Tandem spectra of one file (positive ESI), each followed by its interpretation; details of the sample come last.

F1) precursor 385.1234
70.0660 / 20% [C4H8N+]; 81.0342 / 11% [C5H5O+]; 84.0451 / 52% [C4H6NO+]; 97.0291 / 96% [C5H5O2+]; 127.0399 / 15% [C6H7O3+]; 130.0503 / 27% [C5H8NO3+]; 147.0768 / 22% [C5H11N2O3+]; 162.0552 / 28% [C9H8NO2+]; 180.0663 / 19% [C9H10NO3+]; 192.0659 / 35% [C10H10NO3+]; 208.0610 / 20% [C10H10NO4+]; 220.0609 / 11% [C11H10NO4+]; 226.0708 / 23%; 240.0979 / 11%; 241.0822 / 12% [C10H13N2O5+]; 256.1302 / 18%; 331.0931 / 18%; 337.1031 / 41% [C13H18N2NaO7+ (loss of CH4O2)]; 349.1014 / 15%; 367.1076 / 24%; 367.1624 / 21%; 385.1223 / 100% [C14H22N2NaO9+ precursor]
C14H22N2NaO9+; most likely C14H22N2O9 as [M+Na]+. No structure assigned. Another ion of the same compound would help confirm this. Estimated probability 0.73. Retention 3.1 min.

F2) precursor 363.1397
89.0428 / 12%; 103.0394 / 8% [C4H7O3+]; 130.0499 / 10% [C5H8NO3+]; 161.0710 / 11% [C9H9N2O+]; 165.0663 / 39% [C8H9N2O2+]; 189.0663 / 40% [C10H9N2O2+]; 207.0772 / 64%; 221.0933 / 9% [C11H13N2O3+]; 225.0877 / 47% [C10H13N2O4+]; 231.0767 / 23% [C12H11N2O3+]; 243.0985 / 31% [C10H15N2O5+]; 249.0877 / 35% [C12H13N2O4+]; 255.0971 / 8%; 267.0982 / 52% [C12H15N2O5+ (loss of C2H8O4)]; 285.1099 / 43% [C12H17N2O6+ (loss of C2H6O3)]; 297.1449 / 9%; 303.1189 / 37% [C12H19N2O7+ (loss of C2H4O2)]; 327.1200 / 35% [C14H19N2O7+ (loss of 2 H2O)]; 345.1288 / 100%; 345.1668 / 10%; 346.1525 / 11%; 363.1398 / 36% [C14H23N2O9+ precursor]
C14H23N2O9+; most likely C14H22N2O9 as [M+H]+. No structure assigned. Estimated probability 0.99. Retention 3.1 min.

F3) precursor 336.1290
72.0816 / 12% [C4H10N+]; 81.0342 / 17% [C5H5O+]; 84.0451 / 11% [C4H6NO+]; 97.0291 / 9% [C5H5O2+]; 125.0239 / 8% [C6H5O3+]; 130.0504 / 19% [C5H8NO3+]; 162.0555 / 11% [C9H8NO2+]; 174.0768 / 12% [C7H12NO4+]; 175.1070 / 7%; 180.0662 / 8% [C9H10NO3+]; 202.0718 / 9% [C8H12NO5+]; 208.0609 / 7% [C10H10NO4+]; 210.1131 / 100% [C11H16NO3+]; 226.0724 / 9% [C10H12NO5+]; 253.1188 / 39%; 270.0973 / 8%; 283.1308 / 9%; 300.1084 / 8% [C13H18NO7+ (loss of 2 H2O)]; 300.1454 / 9%; 301.1402 / 11%; 318.1167 / 11%; 318.1555 / 12%
Ion formula probably C13H22NO9+. This scan alone may not settle the call. Estimated probability 0.68. Retention 3.0 min.

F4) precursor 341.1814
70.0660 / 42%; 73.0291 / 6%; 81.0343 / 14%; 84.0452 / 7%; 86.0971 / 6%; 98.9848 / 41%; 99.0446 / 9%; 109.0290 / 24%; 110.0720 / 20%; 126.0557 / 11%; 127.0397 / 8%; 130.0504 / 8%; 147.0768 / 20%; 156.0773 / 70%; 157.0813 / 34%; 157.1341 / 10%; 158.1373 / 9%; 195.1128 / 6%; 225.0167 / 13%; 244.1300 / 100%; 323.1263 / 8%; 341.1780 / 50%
By mass alone: 157.1341 C8H17N2O+, 156.0773 C6H10N3O2+, 147.0768 C5H11N2O3+, 130.0504 C5H8NO3+, 127.0397 C6H7O3+, 126.0557 C6H8NO2+, 110.0720 C5H8N3+, 109.0290 C6H5O2+, 99.0446 C5H7O2+, 86.0971 C5H12N+, 84.0452 C4H6NO+, 81.0343 C5H5O+, 73.0291 C3H5O2+, 70.0660 C4H8N+. Retention 3.0 min.

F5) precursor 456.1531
69.0342 / 15% [C4H5O+]; 81.0343 / 31% [C5H5O+]; 85.0293 / 33% [C4H5O2+]; 88.0399 / 14% [C3H6NO2+]; 97.0292 / 22% [C5H5O2+]; 104.0535 / 13% [C4H10NS+]; 127.0393 / 26% [C6H7O3+]; 130.0504 / 12% [C5H8NO3+]; 133.0322 / 16% [C5H9O2S+]; 147.0657 / 13% [C6H11O4+]; 150.0591 / 30% [C5H12NO2S+]; 162.0582 / 12% [C6H12NO2S+]; 168.0663 / 12% [C8H10NO3+]; 212.0753 / 14% [C10H14NO2S+]; 216.0875 / 36% [C9H14NO5+]; 220.0825 / 13% [C8H14NO6+]; 228.0700 / 28% [C10H14NO3S+]; 230.0849 / 12% [C10H16NO3S+]; 234.0979 / 48% [C9H16NO6+]; 276.0906 / 100% [C11H18NO5S+]; 294.1027 / 33% [C11H20NO6S+]; 438.1429 / 18%
Ion formula probably C17H30NO11S+. Another ion of the same compound would help confirm this. Estimated probability 0.65. Retention 3.1 min.

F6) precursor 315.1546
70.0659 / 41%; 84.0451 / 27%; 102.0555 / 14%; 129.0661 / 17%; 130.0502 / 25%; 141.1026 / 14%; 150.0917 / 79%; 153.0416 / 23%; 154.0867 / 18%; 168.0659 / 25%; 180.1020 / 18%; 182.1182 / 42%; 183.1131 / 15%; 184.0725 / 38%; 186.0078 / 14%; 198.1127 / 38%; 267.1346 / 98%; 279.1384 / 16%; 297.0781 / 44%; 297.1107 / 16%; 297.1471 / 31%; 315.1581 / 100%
Neutral losses: C5H8O4 to 183.1131. By mass alone: 154.0867 C8H12NO2+, 150.0917 C9H12NO+, 141.1026 C7H13N2O+, 130.0502 C5H8NO3+, 129.0661 C5H9N2O2+, 102.0555 C4H8NO2+, 84.0451 C4H6NO+, 70.0659 C4H8N+. Retention 3.1 min.

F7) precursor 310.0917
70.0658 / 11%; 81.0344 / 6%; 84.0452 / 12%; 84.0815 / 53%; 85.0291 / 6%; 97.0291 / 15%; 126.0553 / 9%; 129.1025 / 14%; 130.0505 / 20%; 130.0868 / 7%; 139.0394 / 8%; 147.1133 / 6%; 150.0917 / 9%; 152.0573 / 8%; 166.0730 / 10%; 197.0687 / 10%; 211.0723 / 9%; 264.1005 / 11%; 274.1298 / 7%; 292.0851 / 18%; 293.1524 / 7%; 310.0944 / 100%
By mass alone: 166.0730 C6H8N5O+, 147.1133 C6H15N2O2+, 139.0394 C7H7O3+, 130.0868 C6H12NO2+, 130.0505 C5H8NO3+, 126.0553 C6H8NO2+, 97.0291 C5H5O2+, 85.0291 C4H5O2+, 84.0815 C5H10N+, 84.0452 C4H6NO+, 81.0344 C5H5O+, 70.0658 C4H8N+. Retention 3.1 min.

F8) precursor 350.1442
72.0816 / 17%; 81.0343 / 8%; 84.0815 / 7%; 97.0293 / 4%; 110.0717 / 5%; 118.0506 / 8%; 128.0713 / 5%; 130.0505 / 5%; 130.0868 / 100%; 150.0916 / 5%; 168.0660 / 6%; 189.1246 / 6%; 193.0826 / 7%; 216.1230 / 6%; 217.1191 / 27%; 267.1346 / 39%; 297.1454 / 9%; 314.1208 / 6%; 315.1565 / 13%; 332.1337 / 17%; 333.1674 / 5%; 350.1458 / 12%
By mass alone: 130.0868 C6H12NO2+, 130.0505 C5H8NO3+, 118.0506 C4H8NO3+, 84.0815 C5H10N+, 81.0343 C5H5O+, 72.0816 C4H10N+. Retention 3.1 min.

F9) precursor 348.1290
72.0816 / 15% [C4H10N+]; 81.0344 / 15% [C5H5O+]; 84.0452 / 19% [C4H6NO+]; 85.0291 / 13% [C4H5O2+]; 97.0293 / 20% [C5H5O2+]; 102.0557 / 18% [C4H8NO2+]; 130.0504 / 36% [C5H8NO3+]; 136.0623 / 100%; 138.0555 / 15% [C7H8NO2+]; 144.0660 / 21% [C6H10NO3+]; 168.0661 / 18% [C8H10NO3+]; 186.0750 / 13%; 216.1236 / 19% [C10H18NO4+]; 256.1301 / 23%; 265.1185 / 21%; 268.1187 / 16% [C13H18NO5+ (loss of CH4O4)]; 302.1255 / 18% [C13H20NO7+ (loss of CH2O2)]; 312.1080 / 24% [C14H18NO7+ (loss of 2 H2O)]; 313.1415 / 13%; 330.1190 / 89% [C14H20NO8+ (loss of H2O)]; 330.1579 / 13%; 348.1290 / 55% [C14H22NO9+ precursor]
Ion formula probably C14H22NO9+. Another ion of the same compound would help confirm this. Estimated probability 0.68. Retention 3.1 min.

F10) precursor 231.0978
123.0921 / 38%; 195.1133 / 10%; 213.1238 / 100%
Composition C9H15N2O5+; not identified further. Another ion of the same compound would help confirm this. Much of the strong signal is not assigned to this ion. Retention 3.1 min.

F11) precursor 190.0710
84.0451 / 16% [C4H6NO+]; 84.0815 / 4% [C5H10N+]; 102.0556 / 17% [C4H8NO2+ (loss of C3H4O3)]; 126.0918 / 26%; 130.0502 / 100% [C5H8NO3+ (loss of C2H4O2)]; 144.0663 / 5% [C6H10NO3+ (loss of CH2O2)]; 144.1023 / 18%; 148.0608 / 21% [C5H10NO4+ (loss of C2H2O)]; 172.0972 / 63%
Tentatively N-acetyl-dl-glutamic acid, CC(=O)NC(CCC(=O)O)C(=O)O (C7H11NO5, [M+H]+). Class: Carboxylic acids and derivatives. Estimated probability 0.57. Retention 3.1 min.
Chance of each structure for C7H11NO5 [M+H]+: N-acetyl-dl-glutamic acid, CC(=O)NC(CCC(=O)O)C(=O)O, p=0.57 | not listed, p=0.43

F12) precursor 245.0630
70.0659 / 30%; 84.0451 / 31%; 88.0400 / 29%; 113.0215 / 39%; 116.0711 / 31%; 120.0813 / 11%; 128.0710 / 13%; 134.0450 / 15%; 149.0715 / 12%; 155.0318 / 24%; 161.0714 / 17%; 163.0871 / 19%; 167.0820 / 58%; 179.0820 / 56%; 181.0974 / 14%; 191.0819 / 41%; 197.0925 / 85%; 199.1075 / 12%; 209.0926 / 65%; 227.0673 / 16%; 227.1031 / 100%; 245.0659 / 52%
Neutral losses: C5H8O4 to 113.0215. Retention 3.1 min.

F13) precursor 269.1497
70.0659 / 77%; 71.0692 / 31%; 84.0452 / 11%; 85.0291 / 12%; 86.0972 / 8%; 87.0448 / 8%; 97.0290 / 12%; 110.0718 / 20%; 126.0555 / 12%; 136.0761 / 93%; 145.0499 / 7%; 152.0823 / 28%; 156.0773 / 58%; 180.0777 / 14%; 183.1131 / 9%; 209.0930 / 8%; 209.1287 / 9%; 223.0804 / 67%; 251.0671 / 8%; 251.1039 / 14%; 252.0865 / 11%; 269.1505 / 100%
Ion formula probably C13H21N2O4+. Retention 3.1 min.

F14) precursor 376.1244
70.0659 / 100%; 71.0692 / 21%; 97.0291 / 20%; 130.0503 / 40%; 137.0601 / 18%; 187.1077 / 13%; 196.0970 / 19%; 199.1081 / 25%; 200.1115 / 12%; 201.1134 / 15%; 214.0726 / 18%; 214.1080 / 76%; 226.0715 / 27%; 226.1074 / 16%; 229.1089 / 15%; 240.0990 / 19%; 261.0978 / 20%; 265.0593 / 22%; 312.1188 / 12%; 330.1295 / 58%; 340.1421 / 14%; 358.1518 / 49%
Neutral losses: C6H10O5 to 214.0726. By mass alone: 130.0503 C5H8NO3+, 97.0291 C5H5O2+, 70.0659 C4H8N+. Tentative formulas, best first: C12H24N3NaO7P+ 0.13. Retention 3.1 min.

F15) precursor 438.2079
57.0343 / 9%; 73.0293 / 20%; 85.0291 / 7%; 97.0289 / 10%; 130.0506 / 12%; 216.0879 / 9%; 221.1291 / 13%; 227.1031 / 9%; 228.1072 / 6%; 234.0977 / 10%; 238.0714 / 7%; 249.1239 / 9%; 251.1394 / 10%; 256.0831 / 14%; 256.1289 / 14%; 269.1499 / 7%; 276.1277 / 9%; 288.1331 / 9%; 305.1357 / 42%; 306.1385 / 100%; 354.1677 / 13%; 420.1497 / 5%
Ion formula probably C17H32N3O10+. Another ion of the same compound would help confirm this. Retention 3.1 min.

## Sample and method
Source given for the study: cereal vinegar sediment (food)
MS platform: Q Exactive HF-X
Study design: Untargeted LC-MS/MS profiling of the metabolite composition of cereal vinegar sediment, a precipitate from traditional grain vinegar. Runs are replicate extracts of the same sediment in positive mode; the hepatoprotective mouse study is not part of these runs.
Extract: 80% methanol
Material: cereal vinegar sediment
Method: positive mode, HSS T3, Q Exactive HF-X
Study: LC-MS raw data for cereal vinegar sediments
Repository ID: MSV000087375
